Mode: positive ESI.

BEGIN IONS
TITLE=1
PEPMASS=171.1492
83.086 15 C6H11+
84.089 3
89.071 73 C3H9N2O+
98.104 6
108.089 6
125.116 4
126.099 7
136.084 3
171.149 100 C9H19N2O+ (precursor)
END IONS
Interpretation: C9H19N2O+; most likely C9H18N2O as [M+H]+. No structure assigned. It comes off at 5.7 min.
Chance of each structure for C9H18N2O [M+H]+: 2-amino-N-cyclohexylpropanamide, CC(N)C(=O)NC1CCCCC1 (0.07); 2-(methylamino)-N-(1-methylcyclopentyl)acetamide, CNCC(=O)NC1(C)CCCC1 (0.04); 1-Cyclohexyl-3-ethylurea, CCNC(=O)NC1CCCCC1 (0.04); something else (0.85)

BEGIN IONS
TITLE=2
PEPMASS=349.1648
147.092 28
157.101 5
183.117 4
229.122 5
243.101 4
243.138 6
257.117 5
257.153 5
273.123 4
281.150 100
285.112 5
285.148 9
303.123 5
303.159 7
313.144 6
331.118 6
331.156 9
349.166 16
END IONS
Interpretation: C19H25O6+; most likely C19H24O6 as [M+H]+. No structure assigned. Much of the strong signal is not assigned to this ion. It comes off at 5.3 min.

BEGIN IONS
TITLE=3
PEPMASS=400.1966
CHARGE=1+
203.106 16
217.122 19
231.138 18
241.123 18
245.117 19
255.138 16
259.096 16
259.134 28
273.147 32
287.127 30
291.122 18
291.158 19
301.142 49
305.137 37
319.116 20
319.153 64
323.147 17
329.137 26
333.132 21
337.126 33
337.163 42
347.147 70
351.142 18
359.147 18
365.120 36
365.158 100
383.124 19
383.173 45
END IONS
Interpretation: Composition C19H30NO8+; not identified further. This scan alone may not settle the call. It comes off at 5.7 min.

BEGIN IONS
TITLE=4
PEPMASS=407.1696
135.081 13 C9H11O+
157.101 13 C12H13+
185.096 13 C13H13O+
201.091 13 C13H13O2+
211.112 14 C15H15O+
215.106 14 C14H15O2+
227.107 14 C15H15O2+
237.128 12 C17H17O+
239.107 13 C16H15O2+
241.123 17 C16H17O2+
255.138 19 C17H19O2+
269.118 17 C17H17O3+
283.097 13
283.133 20 C18H19O3+
297.149 22 C19H21O3+
301.143 14 C18H21O4+
311.128 16 C19H19O4+
315.159 17 C19H23O4+
325.144 25 C20H21O4+
329.139 21 C19H21O5+
343.118 13 C19H19O6+
343.155 33 C20H23O5+
361.125 16
361.167 21
371.149 27 C21H23O6+
389.122 17
389.163 43
407.171 100 C21H27O8+ (precursor)
END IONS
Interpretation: C21H27O8+; most likely C21H26O8 as [M+H]+. No structure assigned. It comes off at 5.2 min.

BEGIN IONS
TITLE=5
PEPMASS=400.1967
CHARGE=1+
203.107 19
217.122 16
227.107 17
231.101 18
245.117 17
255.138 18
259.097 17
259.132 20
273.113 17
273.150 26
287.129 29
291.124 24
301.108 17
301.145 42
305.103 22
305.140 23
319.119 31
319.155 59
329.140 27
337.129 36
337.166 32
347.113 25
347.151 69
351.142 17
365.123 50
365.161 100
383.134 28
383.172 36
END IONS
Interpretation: C19H30NO8+; most likely C19H26O8 as [M+NH4]+. No structure assigned. It comes off at 5.3 min.

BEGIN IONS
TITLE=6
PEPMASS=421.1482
107.086 8 C8H11+
157.101 8 C12H13+
161.096 8 C11H13O+
211.113 8 C15H15O+
223.113 8
225.128 8 C16H17O+
227.107 9 C15H15O2+
237.129 8
241.123 9 C16H17O2+
269.120 8
269.152 8
279.138 8 C19H19O2+
283.133 9 C18H19O3+
297.112 8 C18H17O4+
297.149 14 C19H21O3+
311.128 11 C19H19O4+
311.165 10
329.140 10
339.160 11
343.117 9 C19H19O6+
343.154 8 C20H23O5+
357.134 15 C20H21O6+
357.170 15
375.141 11
385.168 13
403.128 14
403.184 19
421.147 100 C21H25O9+ (precursor)
END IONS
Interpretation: Composition C21H25O9+; not identified further. It comes off at 5.3 min.

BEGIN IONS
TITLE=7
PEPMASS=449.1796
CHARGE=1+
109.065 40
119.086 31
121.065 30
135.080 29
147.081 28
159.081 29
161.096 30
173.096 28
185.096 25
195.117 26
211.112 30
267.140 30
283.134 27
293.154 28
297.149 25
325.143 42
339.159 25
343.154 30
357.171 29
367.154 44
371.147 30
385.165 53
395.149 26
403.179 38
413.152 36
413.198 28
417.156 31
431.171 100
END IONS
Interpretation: Tentative formulas, best first: C23H29O9+, score 0.70. The first would be C23H28O9 as [M+H]+. Assuming C23H29O9+: peaks explained: 431.171 C23H27O8+, 395.149 C23H23O6+, 385.165 C22H25O6+, 367.154 C22H23O5+, 357.171 C21H25O5+, 343.154 C20H23O5+, 339.159 C21H23O4+, 325.143 C20H21O4+, 297.149 C19H21O3+, 293.154 C20H21O2+, 283.134 C18H19O3+, 211.112 C15H15O+, 195.117 C15H15+, 185.096 C13H13O+, 173.096 C12H13O+, 161.096 C11H13O+, 159.081 C11H11O+, 147.081 C10H11O+, 135.080 C9H11O+, 121.065 C8H9O+, 119.086 C9H11+, 109.065 C7H9O+. Losses from the precursor: CH2O2 + H2O to 385.165. It comes off at 5.6 min.

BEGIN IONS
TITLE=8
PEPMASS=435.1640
107.086 7 C8H11+
109.065 7 C7H9O+
119.086 7 C9H11+
135.080 7 C9H11O+
157.101 9 C12H13+
201.091 7 C13H13O2+
211.113 8
223.113 7
227.107 7 C15H15O2+
241.122 9 C16H17O2+
267.138 7 C18H19O2+
283.134 7 C18H19O3+
293.118 7 C19H17O3+
297.150 8
311.128 11 C19H19O4+
325.144 11 C20H21O4+
329.140 10
343.156 9
353.139 10 C21H21O5+
353.178 7
357.134 8 C20H21O6+
371.147 15
371.193 7
389.159 12 C21H25O7+
399.137 12
417.151 20
417.198 11
435.165 100 C22H27O9+ (precursor)
END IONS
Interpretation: Tentative composition C22H27O9+. It comes off at 5.5 min.

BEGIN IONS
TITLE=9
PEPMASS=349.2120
147.092 31 C9H11N2+
157.101 7 C12H13+
171.117 8 C13H15+
173.096 6 C12H13O+
183.117 6 C14H15+
201.091 5 C13H13O2+
211.112 6
215.107 7 C14H15O2+
225.128 7 C16H17O+
229.122 9 C15H17O2+
239.143 6 C17H19O+
243.102 7
243.138 9 C16H19O2+
257.117 8 C16H17O3+
257.153 10 C17H21O2+
267.138 8 C18H19O2+
271.133 7 C17H19O3+
281.150 100 C14H21N2O4+
285.113 7
285.149 15 C18H21O3+
289.110 6
289.141 5
303.123 8
303.159 13 C18H23O4+
313.144 10
331.119 12
331.155 20
349.213 84 C19H29N2O4+ (precursor)
END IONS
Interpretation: Tentative composition C19H29N2O4+. It comes off at 5.4 min.

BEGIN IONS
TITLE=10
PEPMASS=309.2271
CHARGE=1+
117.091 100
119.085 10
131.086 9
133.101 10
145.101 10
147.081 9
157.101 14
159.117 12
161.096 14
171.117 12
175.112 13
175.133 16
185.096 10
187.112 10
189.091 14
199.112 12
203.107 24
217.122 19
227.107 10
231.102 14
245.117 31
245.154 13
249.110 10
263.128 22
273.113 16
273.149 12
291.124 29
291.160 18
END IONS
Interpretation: C15H33O6+; most likely C15H32O6 as [M+H]+. No structure assigned. Much of the strong signal is not assigned to this ion. It comes off at 5.5 min.

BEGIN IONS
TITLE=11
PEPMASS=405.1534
107.086 6 C8H11+
157.101 7 C12H13+
171.117 6 C13H15+
173.097 7 C12H13O+
197.097 5 C14H13O+
211.113 6 C15H15O+
215.105 5
225.127 8 C16H17O+
227.107 6 C15H15O2+
253.124 7
267.138 8 C18H19O2+
271.133 8 C17H19O3+
281.122 7
281.154 6 C19H21O2+
295.133 7 C19H19O3+
299.128 6 C18H19O4+
299.165 6 C19H23O3+
313.143 11 C19H21O4+
323.128 7 C20H19O4+
323.165 5
341.139 13 C20H21O5+
341.176 7
359.150 12
369.129 8
369.174 7
387.143 16 C21H23O7+
387.185 15
405.153 100 C21H25O8+ (precursor)
END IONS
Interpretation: Tentative composition C21H25O8+. This scan alone may not settle the call. It comes off at 5.4 min.

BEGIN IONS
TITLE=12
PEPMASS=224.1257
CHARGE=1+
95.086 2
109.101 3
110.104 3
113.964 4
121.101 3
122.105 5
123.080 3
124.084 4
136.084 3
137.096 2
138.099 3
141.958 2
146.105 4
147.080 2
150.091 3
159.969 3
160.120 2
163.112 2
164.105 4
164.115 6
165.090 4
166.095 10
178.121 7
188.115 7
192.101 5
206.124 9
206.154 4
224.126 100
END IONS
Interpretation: Composition C10H19NNaO3+; not identified further. This ion alone may not settle the call. It comes off at 5.7 min.

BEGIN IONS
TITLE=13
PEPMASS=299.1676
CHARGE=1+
79.054 4 C6H7+
81.070 18 C6H9+
83.086 6 C6H11+
87.026 5 C4H7S+
93.070 14 C7H9+
95.086 15 C7H11+
105.070 6 C8H9+
107.086 13 C8H11+
109.101 4 C8H13+
119.016 4 C4H7O2S+
119.086 5 C9H11+
121.065 7 C8H9O+
121.101 8 C9H13+
123.117 14 C9H15+
131.016 9 C5H7O2S+
131.086 8 C10H11+
135.080 5 C9H11O+
135.117 4 C10H15+
143.016 16 C6H7O2S+
145.101 6 C11H13+
149.133 5 C11H17+
151.075 4 C9H11O2+
163.075 8 C10H11O2+
163.148 5 C12H19+
173.133 22 C13H17+
187.148 5 C14H19+
233.154 5 C15H21O2+
299.168 100 C16H27O3S+ (precursor)
END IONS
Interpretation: Tentative composition C16H27O3S+. It comes off at 5.2 min.

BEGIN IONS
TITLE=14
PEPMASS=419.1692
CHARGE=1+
83.050 8 C5H7O+
95.049 6 C6H7O+
109.065 9 C7H9O+
157.101 7 C12H13+
161.096 7 C11H13O+
163.076 6 C10H11O2+
173.096 8 C12H13O+
197.097 7 C14H13O+
225.128 6 C16H17O+
227.107 8 C15H15O2+
253.123 8 C17H17O2+
267.138 8 C18H19O2+
281.121 7
281.153 7 C19H21O2+
295.133 8 C19H19O3+
309.149 9 C20H21O3+
313.144 11 C19H21O4+
327.160 12 C20H23O4+
337.144 9 C21H21O4+
341.140 7
355.155 16 C21H23O5+
357.171 8 C21H25O5+
373.165 12 C21H25O6+
383.147 11
401.120 6
401.159 22 C22H25O7+
401.200 7
419.170 100 C22H27O8+ (precursor)
END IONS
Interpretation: Tentative composition C22H27O8+. It comes off at 5.5 min.

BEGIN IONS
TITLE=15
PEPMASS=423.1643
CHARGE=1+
157.101 13 C12H13+
215.106 12 C14H15O2+
227.107 13 C15H15O2+
239.108 13
241.122 12 C16H17O2+
243.138 12 C16H19O2+
253.123 16 C17H17O2+
257.117 14 C16H17O3+
267.138 15 C18H19O2+
271.133 13 C17H19O3+
281.118 13 C18H17O3+
285.115 14
285.148 12 C18H21O3+
295.133 12 C19H19O3+
299.128 20 C18H19O4+
313.144 20 C19H21O4+
317.139 12 C18H21O5+
327.123 14 C19H19O5+
331.155 17 C19H23O5+
341.138 21 C20H21O5+
341.176 16
345.135 14
359.150 28 C20H23O6+
377.160 16 C20H25O7+
387.140 23
387.191 13
405.151 38
423.164 100 C21H27O9+ (precursor)
END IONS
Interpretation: C21H27O9+; most likely C21H26O9 as [M+H]+. No structure assigned. Likely class: Prenol lipids. It comes off at 5.4 min.

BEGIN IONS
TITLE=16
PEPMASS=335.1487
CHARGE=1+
145.101 16 C11H13+
157.101 20 C12H13+
159.117 16 C12H15+
161.096 14 C11H13O+
171.117 16 C13H15+
173.096 16 C12H13O+
183.117 18 C14H15+
185.132 17 C14H17+
187.112 19 C13H15O+
189.090 14 C12H13O2+
197.133 14 C15H17+
201.091 15 C13H13O2+
201.128 16 C14H17O+
211.112 20 C15H15O+
215.106 15 C14H15O2+
225.128 17 C16H17O+
229.122 31 C15H17O2+
243.138 30 C16H19O2+
253.123 17 C17H17O2+
257.116 18
271.133 42 C17H19O3+
275.129 26 C16H19O4+
289.144 38 C17H21O4+
299.128 23 C18H19O4+
299.165 15
317.140 46
317.176 22
335.149 100 C18H23O6+ (precursor)
END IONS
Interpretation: C18H23O6+; most likely C18H22O6 as [M+H]+. No structure assigned. It comes off at 5.4 min.

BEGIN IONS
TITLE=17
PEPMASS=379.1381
157.101 8 C12H13+
158.060 11
159.064 10
171.117 7 C13H15+
183.117 7 C14H15+
225.128 8 C16H17O+
227.107 9 C15H15O2+
229.122 8 C15H17O2+
241.122 11 C16H17O2+
255.101 9 C16H15O3+
255.138 10 C17H19O2+
269.118 9 C17H17O3+
269.154 10
273.113 9 C16H17O4+
287.128 11 C17H19O4+
297.149 11
301.108 7 C17H17O5+
301.144 8 C18H21O4+
315.123 14 C18H19O5+
315.159 19
333.134 12 C18H21O6+
333.170 10
343.118 8 C19H19O6+
343.155 15
347.114 9 C18H19O7+
361.128 20 C19H21O7+
361.167 18
379.137 100 C19H23O8+ (precursor)
END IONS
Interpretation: Tentative composition C19H23O8+. It comes off at 5.3 min.

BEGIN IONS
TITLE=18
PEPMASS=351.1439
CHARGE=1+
145.101 11 C11H13+
157.101 13 C12H13+
171.117 14 C13H15+
173.096 14 C12H13O+
185.096 12 C13H13O+
187.112 14 C13H15O+
199.112 13 C14H15O+
203.106 12 C13H15O2+
213.128 13 C15H17O+
217.122 15 C14H17O2+
227.107 17 C15H15O2+
231.102 13 C14H15O3+
231.138 12 C15H19O2+
241.122 18 C16H17O2+
243.138 11 C16H19O2+
245.117 21 C15H17O3+
259.133 21 C16H19O3+
269.117 14 C17H17O3+
269.154 14
273.113 16 C16H17O4+
287.128 28 C17H19O4+
287.164 17
305.139 23 C17H21O5+
315.123 18 C18H19O5+
315.159 20
333.135 34
333.171 18
351.143 100 C18H23O7+ (precursor)
END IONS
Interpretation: C18H23O7+; most likely C18H22O7 as [M+H]+. No structure assigned. It comes off at 5.3 min.

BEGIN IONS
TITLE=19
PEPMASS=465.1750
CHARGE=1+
95.049 11 C6H7O+
109.065 10 C7H9O+
119.086 10 C9H11+
121.065 10 C8H9O+
135.081 9 C9H11O+
159.081 12 C11H11O+
163.075 9 C10H11O2+
173.096 11 C12H13O+
189.091 10 C12H13O2+
201.091 9 C13H13O2+
281.118 10 C18H17O3+
295.132 13 C19H19O3+
299.127 12 C18H19O4+
309.148 9 C20H21O3+
313.143 11 C19H21O4+
323.128 10 C20H19O4+
323.163 9
337.143 10 C21H21O4+
341.139 10 C20H21O5+
355.155 9 C21H23O5+
369.133 10 C21H21O6+
383.145 16
401.157 14
419.173 9
429.145 14
433.149 11 C22H25O9+
447.159 21
465.174 100 C23H29O10+ (precursor)
END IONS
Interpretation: Tentative composition C23H29O10+. It comes off at 5.6 min.

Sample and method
Source given for the study: environmental samples
MS platform: Q Exactive
Material: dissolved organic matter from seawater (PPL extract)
Extract: solid phase extraction (PPL), methanol
Method: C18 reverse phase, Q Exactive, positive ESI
Title: Lab ETNP 2017 and 2018
MassIVE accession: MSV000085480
